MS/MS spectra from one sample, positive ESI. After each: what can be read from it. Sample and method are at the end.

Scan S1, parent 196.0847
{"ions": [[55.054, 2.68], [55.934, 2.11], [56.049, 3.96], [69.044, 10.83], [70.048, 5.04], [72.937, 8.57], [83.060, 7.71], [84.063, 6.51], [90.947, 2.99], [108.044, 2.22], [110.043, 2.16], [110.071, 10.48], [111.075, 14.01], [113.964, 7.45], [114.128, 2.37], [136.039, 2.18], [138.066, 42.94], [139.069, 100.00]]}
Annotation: Small ions: 138.066 C6H8N3O+, 110.071 C5H8N3+, 69.044 C3H5N2+. Retention time: 2.9 min.

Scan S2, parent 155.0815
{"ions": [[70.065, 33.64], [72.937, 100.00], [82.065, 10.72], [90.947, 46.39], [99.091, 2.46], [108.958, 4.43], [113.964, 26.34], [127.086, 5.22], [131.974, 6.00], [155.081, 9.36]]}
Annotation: Tentative composition C7H11N2O2+. Some main peaks are unassigned, so the spectrum may be mixed. Retention time: 3.0 min.

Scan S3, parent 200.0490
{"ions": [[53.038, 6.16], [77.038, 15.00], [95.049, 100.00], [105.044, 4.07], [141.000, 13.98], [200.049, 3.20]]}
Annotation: Ion C7H10N3O2S+, likely [M+H]+ of C7H9N3O2S; structure open. Estimated probability 0.88. Retention time: 3.0 min.
Fragment ions: 53.038 = C4H5+; 77.038 = C6H5+; 95.049 = C6H7O+; 105.044 = C6H5N2+ loss of CH5NO2S; 141.000 = C6H5O2S+ loss of CH5N3; 200.049 = C7H10N3O2S+ (precursor)

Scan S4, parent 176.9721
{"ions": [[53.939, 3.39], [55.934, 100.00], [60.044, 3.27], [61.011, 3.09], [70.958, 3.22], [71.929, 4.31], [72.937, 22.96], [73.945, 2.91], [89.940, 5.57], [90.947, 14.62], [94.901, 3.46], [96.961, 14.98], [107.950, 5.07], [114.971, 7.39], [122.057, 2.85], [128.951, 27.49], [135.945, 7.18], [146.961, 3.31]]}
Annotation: Likely inorganic or metal-containing ion. Estimated probability 0.80. Retention time: 3.1 min.

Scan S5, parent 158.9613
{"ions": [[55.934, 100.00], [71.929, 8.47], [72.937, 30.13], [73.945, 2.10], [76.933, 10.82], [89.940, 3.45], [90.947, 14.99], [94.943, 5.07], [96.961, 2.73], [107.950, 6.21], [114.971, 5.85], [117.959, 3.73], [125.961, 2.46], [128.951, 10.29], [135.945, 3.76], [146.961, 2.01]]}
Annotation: Likely inorganic or metal-containing ion. Estimated probability 0.80. Retention time: 3.1 min.

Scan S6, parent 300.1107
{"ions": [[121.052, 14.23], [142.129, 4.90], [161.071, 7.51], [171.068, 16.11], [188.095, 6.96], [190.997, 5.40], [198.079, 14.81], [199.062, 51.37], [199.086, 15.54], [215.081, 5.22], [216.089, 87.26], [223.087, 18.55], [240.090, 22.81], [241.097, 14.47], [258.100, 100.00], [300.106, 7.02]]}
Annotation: Mass differences fit C2H2O to 258.100, C2H4O2 to 240.090, C5H7NO3 to 171.068. Ranked ion formulas (unconfirmed): C13H19ClN3O3+ (93% of fragment height); C12H19N3O4P+ (93% of fragment height). Retention time: 3.1 min.

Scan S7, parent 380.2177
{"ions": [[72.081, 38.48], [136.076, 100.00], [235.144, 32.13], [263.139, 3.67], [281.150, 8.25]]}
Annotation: [M+H]+ of C19H29N3O5; a weak lead is Tyr-Val-Val, CC(C)C(NC(=O)C(NC(=O)C(N)Cc1ccc(O)cc1)C(C)C)C(=O)O or something close to it. Estimated probability 0.52. Retention time: 3.1 min.
Ranked candidates for C19H29N3O5 [M+H]+: 0.23 Val-tyr-val, CC(C)C(N)C(=O)NC(Cc1ccc(O)cc1)C(=O)NC(C(=O)O)C(C)C; 0.07 Tyr-Val-Val, CC(C)C(NC(=O)C(NC(=O)C(N)Cc1ccc(O)cc1)C(C)C)C(=O)O; 0.70 other
Fragment ions: 72.081 = C4H10N+; 136.076 = C8H10NO+; 235.144 = C13H19N2O2+; 281.150 = C14H21N2O4+ loss of C5H9NO

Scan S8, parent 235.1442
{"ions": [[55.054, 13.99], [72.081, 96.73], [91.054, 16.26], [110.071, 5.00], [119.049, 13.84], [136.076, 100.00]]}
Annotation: Tentatively 2-amino-3-(4-hydroxyphenyl)-1-pyrrolidin-1-ylpropan-1-one, NC(Cc1ccc(O)cc1)C(=O)N1CCCC1 (C13H18N2O2, [M+H]+). Likely class: Carboxylic acids and derivatives. Estimated probability 0.50. Retention time: 3.1 min.
Ranked candidates for C13H18N2O2 [M+H]+: 0.50 2-amino-3-(4-hydroxyphenyl)-1-pyrrolidin-1-ylpropan-1-one, NC(Cc1ccc(O)cc1)C(=O)N1CCCC1; 0.50 other
Fragment ions: 55.054 = C4H7+; 72.081 = C4H10N+; 91.054 = C7H7+; 119.049 = C8H7O+; 136.076 = C8H10NO+ loss of C5H9NO

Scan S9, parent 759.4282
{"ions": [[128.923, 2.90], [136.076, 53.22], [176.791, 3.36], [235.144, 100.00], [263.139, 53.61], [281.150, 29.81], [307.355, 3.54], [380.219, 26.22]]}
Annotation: Small ions: 136.076 C8H10NO+. Ranked ion formulas (unconfirmed): C37H63N2O14+ (87% of fragment height). Retention time: 3.1 min.

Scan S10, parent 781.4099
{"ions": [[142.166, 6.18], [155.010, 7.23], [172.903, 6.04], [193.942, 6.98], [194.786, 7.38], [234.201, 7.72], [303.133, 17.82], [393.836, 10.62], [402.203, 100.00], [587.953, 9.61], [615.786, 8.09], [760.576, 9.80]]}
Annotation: [2M+Na]+ of C19H29N3O5; a weak lead is Tyr-Val-Val, CC(C)C(NC(=O)C(NC(=O)C(N)Cc1ccc(O)cc1)C(C)C)C(=O)O or something close to it. This ion alone may not settle the call. Estimated probability 0.51. Retention time: 3.1 min.
Fragment ions: 402.203 = C24H29NNaO3+

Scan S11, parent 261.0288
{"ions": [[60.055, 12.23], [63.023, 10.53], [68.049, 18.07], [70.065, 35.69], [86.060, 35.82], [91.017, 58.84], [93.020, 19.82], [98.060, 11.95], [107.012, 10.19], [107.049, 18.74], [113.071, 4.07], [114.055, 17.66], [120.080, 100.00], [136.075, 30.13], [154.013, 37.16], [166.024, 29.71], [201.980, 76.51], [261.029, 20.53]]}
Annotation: Small ions: 166.024 C6H4N3O3+, 154.013 C6H4NO4+, 114.055 C5H8NO2+, 107.049 C7H7O+, 98.060 C5H8NO+, 86.060 C4H8NO+, 70.065 C4H8N+, 68.049 C4H6N+, 63.023 C5H3+. Retention time: 3.2 min.

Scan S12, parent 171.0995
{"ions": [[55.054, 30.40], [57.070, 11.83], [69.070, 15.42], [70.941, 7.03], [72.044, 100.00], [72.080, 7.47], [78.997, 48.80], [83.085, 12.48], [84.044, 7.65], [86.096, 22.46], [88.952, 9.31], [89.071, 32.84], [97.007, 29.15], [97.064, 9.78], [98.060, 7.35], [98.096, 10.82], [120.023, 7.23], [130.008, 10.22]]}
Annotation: Small ions: 98.096 C6H12N+, 98.060 C5H8NO+, 97.064 C6H9O+, 83.085 C6H11+, 69.070 C5H9+, 57.070 C4H9+, 55.054 C4H7+. Retention time: 3.2 min.

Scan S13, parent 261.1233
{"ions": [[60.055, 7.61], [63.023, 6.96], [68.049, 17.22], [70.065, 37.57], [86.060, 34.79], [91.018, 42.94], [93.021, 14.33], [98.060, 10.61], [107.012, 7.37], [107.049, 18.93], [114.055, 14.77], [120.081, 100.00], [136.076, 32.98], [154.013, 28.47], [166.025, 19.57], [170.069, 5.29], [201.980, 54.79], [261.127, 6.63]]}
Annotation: Ion C14H17N2O3+, likely [M+H]+ of C14H16N2O3; structure open. Likely class: Carboxylic acids and derivatives. Estimated probability 0.88. Retention time: 3.2 min.
Ranked candidates for C14H16N2O3 [M+H]+: 0.30 cyclo(Phe-4-Hyp), O=C1C(Cc2ccccc2)N=C(O)C2CC(O)CN12; 0.27 cyclo(tyrosyl-prolyl), O=C1NC(Cc2ccc(O)cc2)C(=O)N2CCCC12; 0.09 cyclo(-L-Phe-D-6-Hyp), O=C1C(Cc2ccccc2)N=C(O)C2(O)CCCN12; 0.03 O=C1NC(Cc2ccccc2)C(=O)N2CCC(O)C12; 0.31 other
Fragment ions: 63.023 = C5H3+; 68.049 = C4H6N+; 70.065 = C4H8N+; 86.060 = C4H8NO+; 93.021 = C5H3NO+•; 98.060 = C5H8NO+; 107.049 = C7H7O+; 114.055 = C5H8NO2+; 120.081 = C8H10N+; 136.076 = C8H10NO+

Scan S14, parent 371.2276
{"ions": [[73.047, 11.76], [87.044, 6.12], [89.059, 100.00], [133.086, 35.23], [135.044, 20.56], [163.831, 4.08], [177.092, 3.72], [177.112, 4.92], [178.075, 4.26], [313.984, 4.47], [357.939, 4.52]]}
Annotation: [M+H]+ of C16H34O9; probably Octaethylene glycol, OCCOCCOCCOCCOCCOCCOCCOCCO or a near isomer. Likely class: Organooxygen compounds. Estimated probability 0.89. Retention time: 3.3 min.
Ranked candidates for C16H34O9 [M+H]+: 0.44 Octaethylene glycol, OCCOCCOCCOCCOCCOCCOCCOCCO; 0.56 other
Fragment ions: 87.044 = C4H7O2+; 89.059 = C4H9O2+; 135.044 = C8H7O2+; 177.112 = C8H17O4+

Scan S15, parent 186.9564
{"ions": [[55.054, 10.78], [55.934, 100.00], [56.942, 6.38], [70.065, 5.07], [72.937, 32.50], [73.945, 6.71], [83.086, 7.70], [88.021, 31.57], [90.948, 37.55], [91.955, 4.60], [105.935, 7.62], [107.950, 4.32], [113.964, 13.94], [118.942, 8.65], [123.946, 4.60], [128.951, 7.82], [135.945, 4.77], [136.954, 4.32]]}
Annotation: Likely inorganic or metal-containing ion. Estimated probability 0.80. Retention time: 3.4 min.

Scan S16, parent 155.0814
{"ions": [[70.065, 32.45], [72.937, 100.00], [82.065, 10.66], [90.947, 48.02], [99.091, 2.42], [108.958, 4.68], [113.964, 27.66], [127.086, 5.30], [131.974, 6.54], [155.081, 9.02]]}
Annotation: Tentative composition C7H11N2O2+. Some main peaks are unassigned, so the spectrum may be mixed. Retention time: 3.4 min.

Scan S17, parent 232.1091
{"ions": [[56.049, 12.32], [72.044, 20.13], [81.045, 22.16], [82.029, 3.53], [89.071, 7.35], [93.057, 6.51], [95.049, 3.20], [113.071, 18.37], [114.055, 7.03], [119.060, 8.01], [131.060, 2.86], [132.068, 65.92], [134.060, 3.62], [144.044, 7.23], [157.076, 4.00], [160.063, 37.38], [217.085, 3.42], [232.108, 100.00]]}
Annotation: Ion C12H14N3O2+, likely [M+H]+ of C12H13N3O2; structure open. Estimated probability 0.80. Retention time: 3.4 min.
Fragment ions: 56.049 = C3H6N+; 72.044 = C3H6NO+; 81.045 = C4H5N2+; 82.029 = C4H4NO+; 89.071 = C3H9N2O+; 95.049 = C6H7O+; 113.071 = C5H9N2O+; 114.055 = C5H8NO2+; 119.060 = C7H7N2+; 131.060 = C8H7N2+; 132.068 = C8H8N2+•; 134.060 = C8H8NO+ loss of C4H6N2O; 144.044 = C9H6NO+ loss of C3H8N2O; 157.076 = C10H9N2+ loss of C2H5NO2; 160.063 = C9H8N2O+•; 232.108 = C12H14N3O2+ (precursor)

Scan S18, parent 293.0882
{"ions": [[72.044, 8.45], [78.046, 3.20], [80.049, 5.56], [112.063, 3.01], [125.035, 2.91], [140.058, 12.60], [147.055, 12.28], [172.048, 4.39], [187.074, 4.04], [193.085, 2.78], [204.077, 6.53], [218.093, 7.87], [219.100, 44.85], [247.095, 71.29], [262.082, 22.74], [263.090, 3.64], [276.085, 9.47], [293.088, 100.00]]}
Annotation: Ion C12H13N4O5+, likely [M+H]+ of C12H12N4O5; structure open. Estimated probability 0.98. Retention time: 3.7 min.
Fragment ions: 72.044 = C3H6NO+; 80.049 = C5H6N+; 125.035 = C5H5N2O2+; 140.058 = C6H8N2O2+•; 147.055 = C8H7N2O+; 204.077 = C10H10N3O2+ loss of C2H3NO3; 218.093 = C11H12N3O2+ loss of CHNO3; 219.100 = C11H13N3O2+•; 276.085 = C12H12N4O4+•; 293.088 = C12H13N4O5+ (precursor)

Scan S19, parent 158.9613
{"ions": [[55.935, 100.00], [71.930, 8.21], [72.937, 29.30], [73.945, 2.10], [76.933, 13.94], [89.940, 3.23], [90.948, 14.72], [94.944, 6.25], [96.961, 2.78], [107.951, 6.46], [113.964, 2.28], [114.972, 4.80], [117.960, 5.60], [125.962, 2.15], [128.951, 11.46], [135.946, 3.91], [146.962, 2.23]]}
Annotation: Likely inorganic or metal-containing ion. Estimated probability 0.80. Retention time: 3.8 min.

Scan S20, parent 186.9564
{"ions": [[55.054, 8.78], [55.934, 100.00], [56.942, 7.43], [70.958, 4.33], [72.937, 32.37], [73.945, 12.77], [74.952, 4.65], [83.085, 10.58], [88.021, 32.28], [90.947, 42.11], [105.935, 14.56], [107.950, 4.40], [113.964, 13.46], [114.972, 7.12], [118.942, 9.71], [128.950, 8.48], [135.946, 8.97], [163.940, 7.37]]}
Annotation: Likely inorganic or metal-containing ion. Estimated probability 0.80. Retention time: 3.8 min.

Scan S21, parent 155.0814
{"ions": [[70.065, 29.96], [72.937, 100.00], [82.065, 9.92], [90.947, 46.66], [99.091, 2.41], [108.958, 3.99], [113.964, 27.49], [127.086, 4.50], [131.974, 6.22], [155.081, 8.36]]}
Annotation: Tentative composition C7H11N2O2+. Some main peaks are unassigned, so the spectrum may be mixed. Retention time: 3.8 min.

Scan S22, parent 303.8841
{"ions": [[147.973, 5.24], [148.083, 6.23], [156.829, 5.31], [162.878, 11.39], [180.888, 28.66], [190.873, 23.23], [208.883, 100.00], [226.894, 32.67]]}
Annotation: Likely inorganic or metal-containing ion. Estimated probability 0.80. Retention time: 4.0 min.

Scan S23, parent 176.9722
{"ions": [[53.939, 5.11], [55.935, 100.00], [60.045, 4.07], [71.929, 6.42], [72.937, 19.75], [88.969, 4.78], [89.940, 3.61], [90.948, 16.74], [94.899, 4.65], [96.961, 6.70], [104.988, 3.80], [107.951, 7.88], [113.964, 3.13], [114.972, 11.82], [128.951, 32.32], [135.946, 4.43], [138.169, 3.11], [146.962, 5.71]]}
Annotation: Likely inorganic or metal-containing ion. Estimated probability 0.80. Retention time: 4.1 min.

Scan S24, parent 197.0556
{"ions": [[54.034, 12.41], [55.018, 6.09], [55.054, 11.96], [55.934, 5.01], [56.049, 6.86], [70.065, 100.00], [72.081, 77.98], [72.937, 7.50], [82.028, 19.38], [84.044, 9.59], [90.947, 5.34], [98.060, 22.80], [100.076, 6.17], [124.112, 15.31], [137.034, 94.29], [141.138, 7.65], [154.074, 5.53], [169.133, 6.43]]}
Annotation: Tentative composition C8H9N2O4+. Retention time: 4.4 min.

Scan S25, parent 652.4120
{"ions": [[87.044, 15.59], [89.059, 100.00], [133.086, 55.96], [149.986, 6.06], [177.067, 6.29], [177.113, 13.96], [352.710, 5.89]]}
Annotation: Likely HO-PEG14-OH, OCCOCCOCCOCCOCCOCCOCCOCCOCCOCCOCCOCCOCCOCCO (C28H58O15, [M+NH4]+). Likely class: Organooxygen compounds. Estimated probability 0.85. Retention time: 4.4 min.
Ranked candidates for C28H58O15 [M+NH4]+: 0.85 HO-PEG14-OH, OCCOCCOCCOCCOCCOCCOCCOCCOCCOCCOCCOCCOCCOCCO; 0.15 other
Fragment ions: 87.044 = C4H7O2+; 89.059 = C4H9O2+

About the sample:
Mass spectrometer: Orbitrap ID-X
Run type: standard
Method: Orbitrap ID-X LC-MS/MS
Dataset: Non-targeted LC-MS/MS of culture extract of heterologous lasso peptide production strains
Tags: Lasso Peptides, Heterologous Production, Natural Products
